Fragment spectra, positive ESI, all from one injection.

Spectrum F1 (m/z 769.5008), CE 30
**above 25% of base peak** 195.0031 [C3H9NaO6P+],81.0700 [C6H9+],572.4760,95.0856 [C7H11+],311.2583 [C19H35O3+],309.2426 [C19H33O3+],337.2738 [C21H37O3+]
**below 25%** 338.2775,312.2616,335.2582 [C21H35O3+],310.2461,336.2618,769.4984 [C40H75NaO10P+ (precursor)],590.4874,109.1014 [C8H13+],121.1013 [C9H13+],93.0700 [C7H9+],83.0856 [C6H11+],135.1169 [C10H15+],123.1168 [C9H15+],107.0856 [C8H11+],575.5037 [C37H67O4+ (C3H8NaO6P lost)],261.2213 [C18H29O+],97.1013 [C7H13+],79.0543 [C6H7+],597.4855,149.1326 [C11H17+],133.1012 [C10H13+],262.2247,184.0737,119.0857 [C9H11+],571.4724 [C37H63O4+ (C3H12NaO6P lost)],96.0889,91.0543 [C7H7+],147.1168 [C11H15+],137.1328 [C10H17+]
What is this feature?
Tentative composition C40H75NaO10P+. The spectrum may be mixed. Eluted at 272 s.

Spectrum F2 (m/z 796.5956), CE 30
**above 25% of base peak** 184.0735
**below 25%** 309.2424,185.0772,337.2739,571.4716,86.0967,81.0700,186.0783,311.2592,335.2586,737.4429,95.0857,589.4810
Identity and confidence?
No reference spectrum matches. No confident formula. By mass alone: 95.0857 C7H11+, 86.0967 C5H12N+, 81.0700 C6H9+. Eluted at 273 s.

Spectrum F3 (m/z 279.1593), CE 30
**above 25% of base peak** 149.0235 [C8H5O3+ (C8H18O lost)]
What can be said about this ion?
[M+H]+ of C16H22O4; a weak lead is Dibutyl phthalate, CCCCOC(=O)c1ccccc1C(=O)OCCCC or something close to it. Class: Benzene and substituted derivatives. Eluted at 273 s.
Chance of each structure for C16H22O4 [M+H]+: Dibutyl phthalate, CCCCOC(=O)c1ccccc1C(=O)OCCCC, p=0.48; Diisobutyl phthalate, CC(C)COC(=O)c1ccccc1C(=O)OCC(C)C, p=0.07; Octyl hydrogen phthalate, CCCCCCCCOC(=O)c1ccccc1C(=O)O, p=0.06; none of these, p=0.39

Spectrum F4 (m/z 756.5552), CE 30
**above 25% of base peak** 184.0736 [C5H15NO4P+]
**below 25%** 86.0966 [C5H12N+],756.5544 [C42H79NO8P+ (precursor)],125.0001 [C2H6O4P+]
Best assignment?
Ion C42H79NO8P+, likely [M+H]+ of C42H78NO8P; structure open. Class: Glycerophospholipids. Eluted at 275 s.

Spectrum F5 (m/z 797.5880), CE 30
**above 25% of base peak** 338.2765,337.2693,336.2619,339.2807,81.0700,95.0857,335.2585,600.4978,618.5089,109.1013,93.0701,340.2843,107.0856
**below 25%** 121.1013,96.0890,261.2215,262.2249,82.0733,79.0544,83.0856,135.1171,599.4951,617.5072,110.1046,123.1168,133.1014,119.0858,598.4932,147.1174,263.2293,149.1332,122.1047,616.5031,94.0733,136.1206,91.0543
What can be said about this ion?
Ion formula C45H83NO8P+; adduct and structure open. Class: Glycerophospholipids. What was isolated is the M+1 isotope of that ion. Eluted at 280 s.

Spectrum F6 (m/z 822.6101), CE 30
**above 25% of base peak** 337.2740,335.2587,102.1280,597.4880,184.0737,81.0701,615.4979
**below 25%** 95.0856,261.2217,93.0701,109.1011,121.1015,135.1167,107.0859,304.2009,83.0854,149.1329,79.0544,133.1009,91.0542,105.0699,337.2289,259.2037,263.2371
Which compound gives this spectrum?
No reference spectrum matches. No confident formula. By mass alone: 149.1329 C11H17+, 135.1167 C10H15+, 133.1009 C10H13+, 121.1015 C9H13+, 109.1011 C8H13+, 107.0859 C8H11+, 102.1280 C6H16N+, 95.0856 C7H11+, 93.0701 C7H9+, 83.0854 C6H11+, 81.0701 C6H9+, 79.0544 C6H7+. Eluted at 281 s.

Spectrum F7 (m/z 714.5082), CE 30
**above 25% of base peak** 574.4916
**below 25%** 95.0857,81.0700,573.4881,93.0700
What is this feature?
Ion formula C39H73NO8P+; adduct and structure open. Eluted at 284 s.

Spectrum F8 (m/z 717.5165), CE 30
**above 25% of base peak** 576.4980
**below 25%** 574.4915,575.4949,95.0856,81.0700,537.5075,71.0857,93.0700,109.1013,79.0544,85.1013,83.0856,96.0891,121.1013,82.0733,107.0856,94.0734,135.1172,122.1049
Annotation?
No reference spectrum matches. Ranked ion formulas (unconfirmed): C40H69N4O7+, score 0.11. Neutral losses: C2H8NO4P to 576.4980. By mass alone: 121.1013 C9H13+, 109.1013 C8H13+, 95.0856 C7H11+, 93.0700 C7H9+, 85.1013 C6H13+, 83.0856 C6H11+, 81.0700 C6H9+, 79.0544 C6H7+, 71.0857 C5H11+. Eluted at 285 s.

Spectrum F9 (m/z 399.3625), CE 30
**above 25% of base peak** 399.3625 [C28H47O+ (precursor)],109.0649 [C7H9O+],97.0650 [C6H9O+]
**below 25%** 381.3516 [C28H45+ (H2O lost)],123.0806 [C8H11O+],95.0858 [C7H11+],83.0493 [C5H7O+],81.0700 [C6H9+],109.1012 [C8H13+],97.1013 [C7H13+],255.2109 [C19H27+ (C9H20O lost)],83.0857 [C6H11+]
What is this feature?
[M+H]+ of C28H46O; best candidate, uncertain: campest-4-en-3-one, CC(C)C(C)CCC(C)C1CCC2C3CCC4=CC(=O)CCC4(C)C3CCC12C. Class: Steroids and steroid derivatives. Eluted at 286 s.
Chance of each structure for C28H46O [M+H]+: campest-4-en-3-one, CC(C)C(C)CCC(C)C1CCC2C3CCC4=CC(=O)CCC4(C)C3CCC12C, p=0.70; CCC(C)CCCC(C)C1CCC2C3CCC4=CC(=O)CCC4(C)C3CCC12C, p=0.03; none of these, p=0.27

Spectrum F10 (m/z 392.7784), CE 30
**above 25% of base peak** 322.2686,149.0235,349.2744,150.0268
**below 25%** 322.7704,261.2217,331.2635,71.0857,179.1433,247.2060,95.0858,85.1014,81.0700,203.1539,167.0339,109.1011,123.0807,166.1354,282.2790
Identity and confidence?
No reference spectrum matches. No confident formula. By mass alone: 109.1011 C8H13+, 95.0858 C7H11+, 85.1014 C6H13+, 81.0700 C6H9+, 71.0857 C5H11+. Eluted at 288 s.

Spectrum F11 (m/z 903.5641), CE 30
**above 25% of base peak** 565.2449 [C33H33N4O5+],625.2661 [C35H37N4O7+],903.5636 [C55H75N4O7+ (precursor)],624.2585 [C35H36N4O7+•]
**below 25%** 607.2554 [C35H35N4O6+],593.2403 [C34H33N4O6+],595.2567 [C34H35N4O6+],610.2426,609.2325,491.2082,547.2341 [C33H31N4O4+],885.5543 [C55H73N4O6+ (H2O lost)],537.2523,569.2052 [C31H29N4O7+],550.2216
Annotation?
Tentative composition C55H75N4O7+. This spectrum alone may not be enough to confirm it. Eluted at 288 s.

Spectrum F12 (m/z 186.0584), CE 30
**above 25% of base peak** 186.0583 [C8H12NO2S+ (precursor)]
**below 25%** 106.0653 [C7H8N+ (CH4O2S lost)],168.0476 [C8H10NOS+ (H2O lost)],93.0574 [C6H7N+•]
Identity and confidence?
Tentative composition C8H12NO2S+. This spectrum alone may not be enough to confirm it. Eluted at 288 s.

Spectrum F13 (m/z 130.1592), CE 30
**above 25% of base peak** 130.1592 [C8H20N+ (precursor)],88.1122 [C5H14N+ (C3H6 lost)]
**below 25%** 74.0965 [C4H12N+ (C4H8 lost)]
Best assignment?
Ion formula C8H20N+; adduct and structure open. Class: Organonitrogen compounds. Eluted at 289 s.

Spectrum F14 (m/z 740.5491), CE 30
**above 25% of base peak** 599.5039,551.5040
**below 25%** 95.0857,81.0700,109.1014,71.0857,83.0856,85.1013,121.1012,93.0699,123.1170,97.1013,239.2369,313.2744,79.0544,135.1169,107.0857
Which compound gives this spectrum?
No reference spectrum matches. Ranked ion formulas (unconfirmed): C45H74NO7+, score 0.19. By mass alone: 135.1169 C10H15+, 123.1170 C9H15+, 121.1012 C9H13+, 109.1014 C8H13+, 97.1013 C7H13+, 95.0857 C7H11+, 93.0699 C7H9+, 85.1013 C6H13+, 83.0856 C6H11+, 81.0700 C6H9+, 79.0544 C6H7+, 71.0857 C5H11+. The spectrum may be mixed. Eluted at 290 s.

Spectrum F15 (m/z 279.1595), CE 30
**above 25% of base peak** 149.0235 [C8H5O3+ (C8H18O lost)]
Identity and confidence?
[M+H]+ of C16H22O4; a weak lead is Dibutyl phthalate, CCCCOC(=O)c1ccccc1C(=O)OCCCC or something close to it. Class: Benzene and substituted derivatives. Eluted at 291 s.
Chance of each structure for C16H22O4 [M+H]+: Dibutyl phthalate, CCCCOC(=O)c1ccccc1C(=O)OCCCC, p=0.47; Diisobutyl phthalate, CC(C)COC(=O)c1ccccc1C(=O)OCC(C)C, p=0.07; Octyl hydrogen phthalate, CCCCCCCCOC(=O)c1ccccc1C(=O)O, p=0.05; none of these, p=0.41

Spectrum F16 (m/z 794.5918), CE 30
**above 25% of base peak** 577.5192 [C37H69O4+]
**below 25%** 95.0857 [C7H11+],81.0700 [C6H9+],109.1013 [C8H13+],83.0856 [C6H11+],313.2738 [C19H37O3+],71.0857 [C5H11+],339.2898 [C21H39O3+],97.1013 [C7H13+],85.1012 [C6H13+],121.1014 [C9H13+],135.1169 [C10H15+]
What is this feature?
Tentative composition C42H85NO10P+. Eluted at 295 s.

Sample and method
Sample origin: Arabidopsis thaliana
Instrument: Thermo Q Exactive HF hybrid Orbitrap
Method: lipidomics, CSH C18, positive mode
Material: plant tissue
Project: Arabidopsis Nit1 knockout metabolomics
